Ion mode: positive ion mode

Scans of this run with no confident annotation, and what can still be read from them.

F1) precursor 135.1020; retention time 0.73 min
135.1013,1000 <C6H15O3+ precursor>
121.0384,80
117.0916,141 <C6H13O2+ loss of H2O>
116.0011,29
111.0101,36
107.0722,96
89.0602,768 <C4H9O2+ loss of C2H6O>
Annotation: [M+H]+ of C6H14O3, probably 2-(2-Ethoxyethoxy)ethanol, CCOCCOCCO.
Candidates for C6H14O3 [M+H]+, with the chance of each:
- 2-(2-Ethoxyethoxy)ethanol, CCOCCOCCO, p=79%
- none of these, p=21%

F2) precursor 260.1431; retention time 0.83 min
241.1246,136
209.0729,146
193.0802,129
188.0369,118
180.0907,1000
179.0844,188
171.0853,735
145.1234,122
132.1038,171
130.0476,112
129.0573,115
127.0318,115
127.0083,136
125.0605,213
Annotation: By mass alone: 125.0605 C7H9O2+.

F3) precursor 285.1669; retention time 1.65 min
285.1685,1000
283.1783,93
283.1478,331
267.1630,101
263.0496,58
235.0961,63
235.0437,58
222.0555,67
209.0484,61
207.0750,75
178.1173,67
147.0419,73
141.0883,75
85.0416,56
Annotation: Not annotated.

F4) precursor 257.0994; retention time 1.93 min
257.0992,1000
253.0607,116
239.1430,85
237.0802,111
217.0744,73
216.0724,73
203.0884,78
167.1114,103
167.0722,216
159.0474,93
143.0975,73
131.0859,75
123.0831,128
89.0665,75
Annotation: By mass alone: 131.0859 C10H11+.

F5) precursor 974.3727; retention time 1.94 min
737.2535,48
502.1645,214
501.1570,1000 <C29H25O8+>
499.1452,58 <C22H27O13+>
498.1474,86
496.2037,227 <C20H34NO13+>
348.1415,49
347.1351,164 <C15H23O9+>
318.1162,31
317.1186,77 <C21H17O3+>
281.1040,91
251.0913,32
227.0922,60 <C11H15O5+>
185.0828,393 <C12H11NO+•>
Annotation: [2M+NH4]+ of C20H30O13; a weak lead is Kelampayoside A, COc1cc(OC2OC(COC3OCC(O)(CO)C3O)C(O)C(O)C2O)cc(OC)c1OC or something close to it. This ion alone may not settle the call.

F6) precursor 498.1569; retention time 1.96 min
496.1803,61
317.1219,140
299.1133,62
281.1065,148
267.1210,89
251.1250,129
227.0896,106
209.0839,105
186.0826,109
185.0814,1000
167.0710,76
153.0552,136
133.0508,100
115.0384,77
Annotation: By mass alone: 167.0710 C9H11O3+, 153.0552 C8H9O3+.

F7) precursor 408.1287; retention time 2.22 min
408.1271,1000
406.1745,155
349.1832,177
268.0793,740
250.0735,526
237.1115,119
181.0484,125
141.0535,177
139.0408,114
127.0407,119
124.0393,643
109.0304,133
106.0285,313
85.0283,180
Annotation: Tentative composition C19H22NO9+.

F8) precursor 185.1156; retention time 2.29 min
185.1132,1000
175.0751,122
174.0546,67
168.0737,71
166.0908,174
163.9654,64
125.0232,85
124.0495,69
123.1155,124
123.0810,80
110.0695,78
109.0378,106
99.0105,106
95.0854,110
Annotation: By mass alone: 95.0854 C7H11+.

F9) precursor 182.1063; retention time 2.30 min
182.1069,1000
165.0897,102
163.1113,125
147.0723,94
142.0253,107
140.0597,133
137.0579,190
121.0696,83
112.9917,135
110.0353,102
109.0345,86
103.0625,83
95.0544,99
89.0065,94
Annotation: Precursor loses C3H6 to 140.0597.

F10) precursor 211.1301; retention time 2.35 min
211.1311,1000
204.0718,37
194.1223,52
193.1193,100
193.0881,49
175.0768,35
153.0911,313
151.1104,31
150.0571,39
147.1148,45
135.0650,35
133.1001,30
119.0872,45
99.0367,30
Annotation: Tentative composition C10H20NaO3+.

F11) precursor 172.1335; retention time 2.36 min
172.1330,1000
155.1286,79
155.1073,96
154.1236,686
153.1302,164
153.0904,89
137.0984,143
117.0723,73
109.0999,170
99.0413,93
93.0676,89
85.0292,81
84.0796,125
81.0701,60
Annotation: The ion is C9H18NO2+. Possibly formed in the source.

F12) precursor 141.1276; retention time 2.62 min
141.1267,1000 <C9H17O+ precursor>
139.0614,31
138.0397,41
134.9576,37
123.1174,244 <C9H15+ loss of H2O>
118.0459,30
117.0380,34
115.0509,44
108.0526,44
99.0804,142 <C6H11O+ loss of C3H6>
95.0881,89
85.1031,58
83.0898,32
81.0695,200 <C6H9+ loss of C3H8O>
Annotation: Ion C9H17O+, likely [M+H]+ of C9H16O; structure open. This scan alone may not settle the call.
Candidates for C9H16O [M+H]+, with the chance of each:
- 3-ethenyl-1,2-dimethylcyclopentan-1-ol, C=CC1CCC(C)(O)C1C, p=4%
- 2-ethenyl-5-methylcyclohexan-1-ol, C=CC1CCC(C)CC1O, p=4%
- 4-methylbicyclo[2.2.2]octan-2-ol, CC12CCC(CC1)C(O)C2, p=4%
- none of these, p=88%

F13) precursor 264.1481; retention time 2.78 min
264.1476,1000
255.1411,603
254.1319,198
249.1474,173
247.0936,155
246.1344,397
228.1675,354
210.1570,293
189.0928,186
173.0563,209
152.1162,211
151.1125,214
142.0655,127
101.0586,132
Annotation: By mass alone: 142.0655 C10H8N+.

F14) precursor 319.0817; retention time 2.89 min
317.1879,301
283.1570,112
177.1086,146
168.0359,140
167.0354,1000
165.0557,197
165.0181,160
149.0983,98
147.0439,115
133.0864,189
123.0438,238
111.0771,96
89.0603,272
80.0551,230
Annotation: By mass alone: 133.0864 C6H13O3+, 89.0603 C4H9O2+. Possible markers: 133.0864 (polyethylene glycol unit), 89.0603 (polyethylene glycol unit).

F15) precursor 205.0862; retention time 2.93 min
205.0859,578 <C12H13O3+ precursor>
191.0648,58
190.0618,414 <C11H10O3+•>
175.0417,72
174.0667,61
173.0595,1000 <C11H9O2+ loss of CH4O>
172.0738,57
147.0431,87
146.0695,74
145.0636,547
130.0404,80
121.0668,65
119.0506,59
115.0542,284 <C9H7+ loss of C3H6O3>
Annotation: Ion C12H13O3+, likely [M+H]+ of C12H12O3; structure open. Class: Naphthalenes. This scan alone may not settle the call.

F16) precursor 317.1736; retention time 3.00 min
282.1609,71
281.1516,165
279.1299,74
187.1144,150
177.0910,98 <C11H13O2+>
167.0383,82
150.0417,69
147.0804,82 <C10H11O+>
133.0638,237
127.1112,82 <C8H15O+>
121.0654,80 <C8H9O+>
108.0523,76
107.0493,1000 <C7H7O+>
93.0713,76
Annotation: Ion C19H25O4+, likely [M+H]+ of C19H24O4; structure open. This scan alone may not settle the call.

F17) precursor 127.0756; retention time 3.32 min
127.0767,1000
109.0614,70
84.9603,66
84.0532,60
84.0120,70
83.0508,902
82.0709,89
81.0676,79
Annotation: Tentative composition C7H11O2+. Possibly formed in the source.

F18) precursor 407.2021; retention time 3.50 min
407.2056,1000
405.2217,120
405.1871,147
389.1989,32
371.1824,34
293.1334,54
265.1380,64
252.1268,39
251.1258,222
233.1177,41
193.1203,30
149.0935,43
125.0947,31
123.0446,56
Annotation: Precursor loses 2 H2O to 371.1824. By mass alone: 123.0446 C7H7O2+.

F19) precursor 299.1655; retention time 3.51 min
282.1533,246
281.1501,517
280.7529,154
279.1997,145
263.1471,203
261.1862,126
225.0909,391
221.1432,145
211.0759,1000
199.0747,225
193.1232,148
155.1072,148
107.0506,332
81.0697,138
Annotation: Tentative composition C19H23O3+. This scan alone may not settle the call.

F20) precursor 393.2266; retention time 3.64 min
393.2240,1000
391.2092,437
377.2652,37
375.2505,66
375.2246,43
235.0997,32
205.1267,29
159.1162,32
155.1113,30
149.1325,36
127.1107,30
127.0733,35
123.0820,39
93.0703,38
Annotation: Tentative composition C20H34NaO6+. This scan alone may not settle the call.

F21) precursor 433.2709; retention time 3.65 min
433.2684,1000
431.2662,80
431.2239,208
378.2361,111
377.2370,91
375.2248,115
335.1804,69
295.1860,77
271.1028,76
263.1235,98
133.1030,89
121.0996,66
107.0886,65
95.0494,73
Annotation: By mass alone: 95.0494 C6H7O+.

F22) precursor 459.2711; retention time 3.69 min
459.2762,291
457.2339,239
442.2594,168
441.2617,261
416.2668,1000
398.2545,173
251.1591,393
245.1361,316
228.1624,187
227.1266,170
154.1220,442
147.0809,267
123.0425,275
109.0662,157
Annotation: Tentative composition C25H40NaO6+. This ion alone may not settle the call. Much of the strong signal is not assigned to this ion.

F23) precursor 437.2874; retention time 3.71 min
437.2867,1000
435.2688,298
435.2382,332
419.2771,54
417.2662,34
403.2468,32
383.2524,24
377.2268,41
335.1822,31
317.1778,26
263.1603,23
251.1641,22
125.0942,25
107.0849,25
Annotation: Precursor loses H2O to 419.2771.

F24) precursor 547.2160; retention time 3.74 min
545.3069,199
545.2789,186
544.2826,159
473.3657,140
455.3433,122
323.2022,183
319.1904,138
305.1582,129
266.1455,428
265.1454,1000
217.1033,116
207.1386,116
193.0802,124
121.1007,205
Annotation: By mass alone: 121.1007 C9H13+.

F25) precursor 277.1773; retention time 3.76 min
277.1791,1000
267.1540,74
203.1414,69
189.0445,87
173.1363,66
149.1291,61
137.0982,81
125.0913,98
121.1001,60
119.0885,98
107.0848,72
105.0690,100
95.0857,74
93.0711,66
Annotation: Tentative composition C15H26NaO3+. This scan alone may not settle the call.

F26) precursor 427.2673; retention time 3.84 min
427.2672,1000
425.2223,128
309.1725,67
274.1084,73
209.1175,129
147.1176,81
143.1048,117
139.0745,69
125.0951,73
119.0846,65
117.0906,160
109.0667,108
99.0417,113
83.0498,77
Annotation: Tentative composition C23H39O7+. This scan alone may not settle the call.

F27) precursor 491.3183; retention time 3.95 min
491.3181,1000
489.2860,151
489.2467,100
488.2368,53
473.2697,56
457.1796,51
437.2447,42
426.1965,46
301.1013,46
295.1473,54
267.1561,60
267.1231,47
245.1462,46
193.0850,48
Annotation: Unknown.

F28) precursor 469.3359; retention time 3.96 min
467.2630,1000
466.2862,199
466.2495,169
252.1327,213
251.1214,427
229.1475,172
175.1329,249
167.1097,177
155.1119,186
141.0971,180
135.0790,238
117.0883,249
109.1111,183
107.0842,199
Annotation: Not annotated.

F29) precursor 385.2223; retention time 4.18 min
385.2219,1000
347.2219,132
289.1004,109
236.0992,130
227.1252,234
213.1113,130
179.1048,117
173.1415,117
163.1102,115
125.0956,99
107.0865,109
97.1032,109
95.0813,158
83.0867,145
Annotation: Tentative composition C20H33O7+. This scan alone may not settle the call.
